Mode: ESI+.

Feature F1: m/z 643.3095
strong (>30%): 70.065 [C4H8N+] 72.081 [C4H10N+] 86.096 [C5H12N+] 643.309 [C26H48N6NaO9S+ precursor]
medium (5-30%): 84.045 [C4H6NO+] 84.081 [C5H10N+] 101.071 [C4H9N2O+] 110.071 [C5H8N3+] 129.102 175.119 [C6H15N4O2+] 215.139 [C10H19N2O3+] 243.134 369.176 512.268
Annotation: Ion C26H48N6NaO9S+, likely [M+Na]+ of C26H48N6O9S; structure open. Another ion of the same compound would help confirm this. Confidence 0.81. Retention time: 165 s.

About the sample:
Organism: Mus musculus
MS platform: Q Exactive
Sample: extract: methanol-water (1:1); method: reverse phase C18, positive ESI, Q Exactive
Data set: ABX 3D Mouse Plates 1-16
